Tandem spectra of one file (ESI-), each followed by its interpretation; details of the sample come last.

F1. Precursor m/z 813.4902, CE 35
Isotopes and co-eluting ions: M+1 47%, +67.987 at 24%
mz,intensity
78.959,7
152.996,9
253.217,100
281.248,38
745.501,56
Ion formula probably C41H75NaO12P-. Retention 10.0 min.
Annotated peaks: 78.959 O3P-; 253.217 C16H29O2-; 281.248 C18H33O2-; 745.501 C40H74O10P- (loss of CHNaO2)

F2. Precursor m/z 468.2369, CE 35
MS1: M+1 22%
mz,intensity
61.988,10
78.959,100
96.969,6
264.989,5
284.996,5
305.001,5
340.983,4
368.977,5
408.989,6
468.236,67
A weak lead: LPE 14:1, C19H38NO7P, [M+HCOO]-. Another ion of the same compound would help confirm this. Estimated probability 0.65. Retention 10.0 min.
Annotated peaks: 78.959 O3P-; 96.969 H2O4P-; 468.236 C20H39NO9P- precursor

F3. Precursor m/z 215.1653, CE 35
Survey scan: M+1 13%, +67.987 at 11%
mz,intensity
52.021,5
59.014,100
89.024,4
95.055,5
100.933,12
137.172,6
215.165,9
[M-H]- of C12H24O3; a weak lead is 3-hydroxylauric acid, CCCCCCCCCC(O)CC(=O)O or something close to it. Estimated probability 0.56. Retention 10.0 min.
Annotated peaks: 59.014 C2H3O2- (loss of C10H20O); 89.024 C3H5O3- (loss of C9H18); 215.165 C12H23O3- precursor
Possible structures for C12H24O3 [M-H]- (probability): 56% 3-hydroxylauric acid, CCCCCCCCCC(O)CC(=O)O; 44% none of these

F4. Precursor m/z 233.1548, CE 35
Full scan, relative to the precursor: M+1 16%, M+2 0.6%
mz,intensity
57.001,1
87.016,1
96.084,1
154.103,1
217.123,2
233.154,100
Ion formula C15H21O2-; adduct and structure open. Retention 10.0 min.

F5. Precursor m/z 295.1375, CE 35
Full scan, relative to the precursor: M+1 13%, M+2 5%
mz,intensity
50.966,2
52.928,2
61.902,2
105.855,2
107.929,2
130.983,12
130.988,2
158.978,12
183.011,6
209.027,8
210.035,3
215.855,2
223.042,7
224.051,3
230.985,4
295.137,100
C16H23O3S-; most likely C16H24O3S as [M-H]-. No structure assigned. Retention 10.1 min.

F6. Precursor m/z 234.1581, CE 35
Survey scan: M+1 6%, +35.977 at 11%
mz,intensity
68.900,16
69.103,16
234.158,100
Ion formula C15H21O2-; adduct and structure open. The selected precursor is its M+1 isotope peak. Retention 10.1 min.

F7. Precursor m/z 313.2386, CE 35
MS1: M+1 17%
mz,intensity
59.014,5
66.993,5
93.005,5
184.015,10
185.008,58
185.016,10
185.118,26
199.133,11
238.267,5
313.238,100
C18H33O4-; most likely C18H34O4 as [M-H]-. No structure assigned. Retention 10.1 min.

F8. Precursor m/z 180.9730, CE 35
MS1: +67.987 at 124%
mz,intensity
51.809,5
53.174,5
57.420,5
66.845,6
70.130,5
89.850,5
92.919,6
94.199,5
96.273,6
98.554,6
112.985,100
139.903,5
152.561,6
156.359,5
Likely inorganic or metal-containing ion. A better scan would help confirm this. Estimated probability 0.78. Retention 10.1 min.

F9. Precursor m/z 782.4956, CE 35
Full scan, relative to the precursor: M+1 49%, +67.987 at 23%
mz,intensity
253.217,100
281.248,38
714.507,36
Probably PE 34:2, C39H74NO8P, as [M-H+HCOONa]-. Another ion of the same compound would help confirm this. Estimated probability 0.90. Retention 10.2 min.
Annotated peaks: 253.217 C16H29O2-; 281.248 C18H33O2-; 714.507 C39H73NO8P- (loss of CHNaO2)

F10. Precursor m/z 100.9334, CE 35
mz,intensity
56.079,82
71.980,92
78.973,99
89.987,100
Likely inorganic or metal-containing ion. Estimated probability 0.65. Retention 10.2 min.

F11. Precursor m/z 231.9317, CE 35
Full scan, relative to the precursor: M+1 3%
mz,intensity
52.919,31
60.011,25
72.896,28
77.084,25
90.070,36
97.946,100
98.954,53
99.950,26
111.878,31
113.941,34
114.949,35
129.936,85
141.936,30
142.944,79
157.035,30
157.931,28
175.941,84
Likely inorganic or metal-containing ion. Estimated probability 0.80. Retention 10.3 min.

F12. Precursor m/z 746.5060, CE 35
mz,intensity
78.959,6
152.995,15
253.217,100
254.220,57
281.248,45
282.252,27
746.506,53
Ion formula probably C40H74O10P-. Retention 10.3 min.

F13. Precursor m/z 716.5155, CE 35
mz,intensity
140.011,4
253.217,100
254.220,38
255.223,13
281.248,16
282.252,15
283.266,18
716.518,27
Probably PE 34:2, C39H74NO8P, as [M-H]-. The selected precursor is its M+2 isotope peak. Estimated probability 0.82. Retention 10.3 min.

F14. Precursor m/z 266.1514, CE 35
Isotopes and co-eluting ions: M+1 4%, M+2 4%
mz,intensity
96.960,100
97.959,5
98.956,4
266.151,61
[M-H]- of C12H26O4S; probably Dodecyl sulfate, CCCCCCCCCCCCOS(=O)(=O)O or a near isomer. Likely class: Organic sulfuric acids and derivatives. The selected precursor is its M+1 isotope peak. Estimated probability 0.74. Retention 10.3 min.

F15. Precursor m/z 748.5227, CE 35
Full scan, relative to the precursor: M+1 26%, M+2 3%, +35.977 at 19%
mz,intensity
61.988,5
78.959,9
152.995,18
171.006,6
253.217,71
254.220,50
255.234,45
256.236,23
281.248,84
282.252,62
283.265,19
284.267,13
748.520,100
Ion formula probably C40H76O10P-. Retention 10.3 min.

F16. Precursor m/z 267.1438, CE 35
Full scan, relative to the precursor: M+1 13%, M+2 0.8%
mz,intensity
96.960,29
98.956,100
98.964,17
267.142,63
Likely inorganic or metal-containing ion. Estimated probability 0.80. Retention 10.3 min.

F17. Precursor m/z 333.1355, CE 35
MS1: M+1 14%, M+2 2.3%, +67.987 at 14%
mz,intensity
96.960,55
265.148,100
[M-H+HCOONa]- of C12H26O4S; probably Dodecyl sulfate, CCCCCCCCCCCCOS(=O)(=O)O or a near isomer. Another ion of the same compound would help confirm this. Estimated probability 0.74. Retention 10.3 min.
Annotated peaks: 96.960 HO4S-; 265.148 C12H25O4S- (loss of CHNaO2)

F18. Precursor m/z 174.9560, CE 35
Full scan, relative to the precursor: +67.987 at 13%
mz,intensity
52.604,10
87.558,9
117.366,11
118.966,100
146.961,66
Reads as calcium adduct ion (CaC3H3O6-). Estimated probability 0.89. Retention 10.3 min.

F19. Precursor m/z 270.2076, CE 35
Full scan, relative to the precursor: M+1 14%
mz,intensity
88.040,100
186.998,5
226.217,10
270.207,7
C15H28NO3-; most likely C15H29NO3 as [M-H]-. No structure assigned. Estimated probability 0.76. Retention 10.3 min.
Annotated peaks: 88.040 C3H6NO2- (loss of C12H22O); 226.217 C14H28NO- (loss of CO2); 270.207 C15H28NO3- precursor
Possible structures for C15H29NO3 [M-H]- (probability): 14% N-Dodecanoyl-N-methylglycine, CCCCCCCCCCCC(=O)N(C)CC(=O)O; 13% 2-(dodecanoylamino)propanoic acid, CCCCCCCCCCCC(=O)NC(C)C(=O)O; 73% none of these

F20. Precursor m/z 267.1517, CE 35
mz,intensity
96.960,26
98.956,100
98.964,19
Likely inorganic or metal-containing ion. Estimated probability 0.80. The spectrum may be mixed. Retention 10.4 min.

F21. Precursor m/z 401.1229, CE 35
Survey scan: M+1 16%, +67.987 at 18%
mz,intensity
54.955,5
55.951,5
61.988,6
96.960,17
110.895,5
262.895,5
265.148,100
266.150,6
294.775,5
Candidate ion formulas, none certain: C13H25N2O10S- 0.21. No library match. Retention 10.4 min.

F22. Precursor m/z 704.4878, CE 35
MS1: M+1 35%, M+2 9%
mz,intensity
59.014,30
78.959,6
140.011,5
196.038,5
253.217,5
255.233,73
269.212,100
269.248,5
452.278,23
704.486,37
A weak lead: PE 32:1;O, C37H72NO9P, [M-H]-. Estimated probability 0.62. Retention 10.4 min.
Annotated peaks: 59.014 C2H3O2-; 78.959 O3P-; 140.011 C2H7NO4P-; 196.038 C5H11NO5P-; 253.217 C16H29O2-; 255.233 C16H31O2-; 269.212 C16H29O3-; 269.248 C17H33O2-; 452.278 C21H43NO7P-; 704.486 C37H71NO9P- precursor

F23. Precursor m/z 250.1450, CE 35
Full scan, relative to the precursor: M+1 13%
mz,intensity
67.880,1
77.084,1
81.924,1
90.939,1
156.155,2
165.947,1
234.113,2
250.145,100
Ion formula probably C14H20NO3-. A better scan would help confirm this. Retention 10.4 min.

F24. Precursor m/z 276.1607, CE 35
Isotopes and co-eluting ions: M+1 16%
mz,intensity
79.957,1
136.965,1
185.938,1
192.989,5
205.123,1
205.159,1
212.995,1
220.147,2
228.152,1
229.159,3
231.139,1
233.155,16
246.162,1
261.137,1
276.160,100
Likely 2,6-ditert-butyl-4-[(E)-2-nitroethenyl]phenol, CC(C)(C)c1cc(C=C[N+](=O)[O-])cc(C(C)(C)C)c1O (C16H23NO3, [M-H]-). Estimated probability 0.73. Retention 10.5 min.
Annotated peaks: 205.123 C13H17O2- (loss of C3H5NO); 205.159 C14H21O- (*c1cc(C(C)(C)C)c(O)c(C(C)(C)C)c1); 220.147 C14H20O2-•; 231.139 C15H19O2- (loss of CH3NO); 233.155 C15H21O2- (loss of HNCO); 276.160 C16H22NO3- precursor
Possible structures for C16H23NO3 [M-H]- (probability): 73% 2,6-ditert-butyl-4-[(E)-2-nitroethenyl]phenol, CC(C)(C)c1cc(C=C[N+](=O)[O-])cc(C(C)(C)C)c1O; 27% none of these

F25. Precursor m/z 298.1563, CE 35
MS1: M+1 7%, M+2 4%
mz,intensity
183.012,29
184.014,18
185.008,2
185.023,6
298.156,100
C16H25O3S-; most likely C16H26O3S as [M-H]-. No structure assigned. The selected precursor is its M+1 isotope peak. Estimated probability 0.93. Retention 10.5 min.

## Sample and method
Organism or sample type: Vibrio cholerae
Mass spectrometer: Thermo Fusion Orbitrap
Material: bacterial cells
Strain: N16961 background
Method: rp neg
Run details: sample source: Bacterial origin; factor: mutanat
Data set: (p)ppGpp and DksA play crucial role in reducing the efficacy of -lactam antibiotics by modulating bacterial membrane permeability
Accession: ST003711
